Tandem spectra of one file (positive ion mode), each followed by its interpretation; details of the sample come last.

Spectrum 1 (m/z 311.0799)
strong (>30%): 108.044 [C6H6NO+] 156.010 156.076 [C6H10N3O2+ (*Nc1cc(OC)nc(OC)n1)]
medium (5-30%): 92.049 [C6H6N+ (*c1ccc(N)cc1)] 127.049 154.060 155.067 157.080 218.023 [C6H8N3O4S+ (*S(=O)(=O)Nc1cc(OC)nc(OC)n1)] 230.080 245.102 [C12H13N4O2+ (H2O2S lost)] 295.108 311.081 [C12H15N4O4S+ precursor]
weak (<5%): 141.054
[M+H]+ of C12H14N4O4S, probably Sulfadimethoxine, COc1cc(NS(=O)(=O)c2ccc(N)cc2)nc(OC)n1. Likely class: Benzene and substituted derivatives. Eluted at 201 s.
Candidates for C12H14N4O4S [M+H]+, with the chance of each: Sulfadimethoxine, COc1cc(NS(=O)(=O)c2ccc(N)cc2)nc(OC)n1: 77%; sulphamoprine, COc1cc(OC)nc(NS(=O)(=O)c2ccc(N)cc2)n1: 9%; Sulfadoxine, COc1ncnc(NS(=O)(=O)c2ccc(N)cc2)c1OC: 5%; other: 9%

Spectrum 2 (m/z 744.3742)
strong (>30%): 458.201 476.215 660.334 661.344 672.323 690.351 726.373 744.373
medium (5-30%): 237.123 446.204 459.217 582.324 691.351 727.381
Neutral losses: C6H10O5 to 582.324. Eluted at 119 s.

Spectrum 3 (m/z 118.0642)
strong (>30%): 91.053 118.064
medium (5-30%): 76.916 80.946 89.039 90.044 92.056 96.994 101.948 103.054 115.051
Neutral losses: HCN to 91.053. Low-mass fragments fit 103.054 C8H7+, 89.039 C7H5+. Eluted at 115 s.

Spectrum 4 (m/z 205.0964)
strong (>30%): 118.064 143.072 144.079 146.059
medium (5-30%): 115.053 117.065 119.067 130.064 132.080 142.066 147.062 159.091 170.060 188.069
Composition C11H13N2O2+; not identified further. A better scan would help confirm this. Eluted at 112 s.

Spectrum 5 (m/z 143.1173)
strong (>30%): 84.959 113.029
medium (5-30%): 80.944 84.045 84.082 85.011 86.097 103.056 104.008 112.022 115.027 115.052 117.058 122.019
Tentative composition C7H15N2O+. A better scan would help confirm this. Much of the strong signal is not assigned to this ion. Eluted at 75 s.

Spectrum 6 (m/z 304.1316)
strong (>30%): 84.079 86.096 [C5H12N+] 127.085 136.060 [C4H10NO4+] 152.056 187.143
medium (5-30%): 97.025 110.071 [C5H8N3+] 120.062 120.080 [C8H10N+] 129.101 [C6H13N2O+] 215.085 [C9H15N2O2S+ (C3H7NO2 lost)] 227.113 228.124 [C11H18NO4+ (CH4N2S lost)]
Ion C12H22N3O4S+, likely [M+H]+ of C12H21N3O4S; structure open. Eluted at 70 s.
Candidates for C12H21N3O4S [M+H]+, with the chance of each: Gly-Pro-Met, CSCCC(NC(=O)C1CCCN1C(=O)CN)C(=O)O: 18%; other: 82%

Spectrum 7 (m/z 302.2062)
strong (>30%): 86.096 [C5H12N+]
medium (5-30%): 84.043 [C4H6NO+] 84.082 [C5H10N+] 110.071 [C5H8N3+] 112.083 113.072 116.069 129.097 136.079 147.075 155.082 [C7H11N2O2+] 156.074 185.163 199.178
Tentative composition C14H28N3O4+. A better scan would help confirm this. Eluted at 132 s.
Candidates for C14H27N3O4 [M+H]+, with the chance of each: Ile-Gly-Ile, CCC(C)C(N)C(=O)NCC(=O)NC(C(=O)O)C(C)CC: 11%; Ile-Leu-Gly, CCC(C)C(N)C(=O)NC(CC(C)C)C(=O)NCC(=O)O: 4%; Ile-Ile-Gly, CCC(C)C(N)C(=O)NC(C(=O)NCC(=O)O)C(C)CC: 4%; Leu-Ile-Gly, CCC(C)C(NC(=O)C(N)CC(C)C)C(=O)NCC(=O)O: 3%; other: 78%

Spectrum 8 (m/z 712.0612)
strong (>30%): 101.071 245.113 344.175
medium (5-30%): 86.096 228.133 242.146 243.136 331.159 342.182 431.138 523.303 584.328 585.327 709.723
Low-mass fragments fit 101.071 C4H9N2O+, 86.096 C5H12N+. Commonly read as 86.096 (leucine or isoleucine immonium), though other structures fit. Eluted at 207 s.

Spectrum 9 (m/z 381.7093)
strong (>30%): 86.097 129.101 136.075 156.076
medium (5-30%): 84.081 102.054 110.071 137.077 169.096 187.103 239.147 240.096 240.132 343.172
Low-mass fragments fit 156.076 C6H10N3O2+, 110.071 C5H8N3+, 102.054 C4H8NO2+, 86.097 C5H12N+, 84.081 C5H10N+. Commonly read as 110.071 (histidine immonium), 86.097 (leucine or isoleucine immonium), 84.081 (lysine or pipecolate immonium), though other structures fit. Eluted at 90 s.

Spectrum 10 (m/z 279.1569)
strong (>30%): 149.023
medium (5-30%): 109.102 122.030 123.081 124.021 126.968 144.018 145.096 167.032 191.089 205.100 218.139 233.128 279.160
Tentative composition C14H24NaO4+. A better scan would help confirm this. Eluted at 392 s.

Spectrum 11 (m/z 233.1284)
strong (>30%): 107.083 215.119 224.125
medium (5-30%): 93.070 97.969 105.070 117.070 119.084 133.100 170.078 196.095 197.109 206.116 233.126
Tentative composition C13H17N2O2+. Much of the strong signal is not assigned to this ion. Eluted at 293 s.

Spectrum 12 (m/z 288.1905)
strong (>30%): 86.096 [C5H12N+]
medium (5-30%): 84.079 87.100 91.053 [C7H7+] 110.071 [C5H8N3+] 129.102 [C6H13N2O+] 132.102 [C6H14NO2+] 143.115 173.129 [C8H17N2O2+] 175.112 [C12H15O+] 183.148 185.163 215.136 243.047
Tentative composition C13H26N3O4+. Likely class: Carboxylic acids and derivatives. Eluted at 72 s.

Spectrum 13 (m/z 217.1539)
strong (>30%): 84.044 [C4H6NO+] 84.080 [C5H10N+] 110.070 116.070
medium (5-30%): 82.064 86.097 [C5H12N+] 91.052 112.086 113.070 117.073 118.079 120.080 [C8H10N+ (C2H11NO3 lost)] 129.102 [C6H13N2O+ (C4H8O2 lost)] 152.058
Ion C10H21N2O3+, likely [M+H]+ of C10H20N2O3; structure open. A better scan would help confirm this. Eluted at 57 s.

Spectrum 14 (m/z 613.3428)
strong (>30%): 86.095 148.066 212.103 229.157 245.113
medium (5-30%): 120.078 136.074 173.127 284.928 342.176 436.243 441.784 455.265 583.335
Low-mass fragments fit 86.095 C5H12N+. Commonly read as 86.095 (leucine or isoleucine immonium), though other structures fit. Eluted at 192 s.

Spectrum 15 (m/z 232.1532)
strong (>30%): 85.028 [C4H5O2+]
medium (5-30%): 83.011 84.079 84.958 86.094 107.049 [C7H7O+] 115.022 119.051 126.027 126.053 136.076 [C8H10NO+ (C3H12O3 lost)] 144.097 157.031 170.060
Tentative composition C11H22NO4+. Eluted at 88 s.

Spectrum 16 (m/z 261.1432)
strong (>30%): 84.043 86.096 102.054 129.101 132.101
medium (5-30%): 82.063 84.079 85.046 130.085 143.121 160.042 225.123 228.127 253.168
Composition C11H21N2O5+; not identified further. A better scan would help confirm this. Eluted at 83 s.

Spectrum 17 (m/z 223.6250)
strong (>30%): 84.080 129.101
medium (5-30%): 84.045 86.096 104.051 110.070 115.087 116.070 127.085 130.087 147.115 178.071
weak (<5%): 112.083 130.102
No annotation. Eluted at 61 s.

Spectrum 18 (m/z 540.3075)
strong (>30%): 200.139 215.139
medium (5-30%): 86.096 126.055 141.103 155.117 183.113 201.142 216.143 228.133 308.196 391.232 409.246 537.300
Low-mass fragments fit 141.103 C7H13N2O+, 86.096 C5H12N+. Commonly read as 86.096 (leucine or isoleucine immonium), though other structures fit. Eluted at 158 s.

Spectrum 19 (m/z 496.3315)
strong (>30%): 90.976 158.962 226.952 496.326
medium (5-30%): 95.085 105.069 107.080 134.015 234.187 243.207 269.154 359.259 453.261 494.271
Low-mass fragments fit 105.069 C8H9+, 95.085 C7H11+. Eluted at 408 s.

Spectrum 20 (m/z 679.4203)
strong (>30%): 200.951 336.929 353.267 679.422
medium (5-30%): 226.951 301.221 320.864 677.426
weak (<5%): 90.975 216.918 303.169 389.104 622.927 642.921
Tentative composition C39H60NaO8+. This ion alone may not settle the call. Much of the strong signal is not assigned to this ion. Eluted at 414 s.

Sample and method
Source: Cutibacterium acnes
Mass spectrometer: maXis
Material: bacterial culture
Strain: Propionibacterium acnes HL053PA2
Medium: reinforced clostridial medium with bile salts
Extract: methanol
Method: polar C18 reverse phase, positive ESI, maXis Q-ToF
Time: 72 h anaerobic incubation
Data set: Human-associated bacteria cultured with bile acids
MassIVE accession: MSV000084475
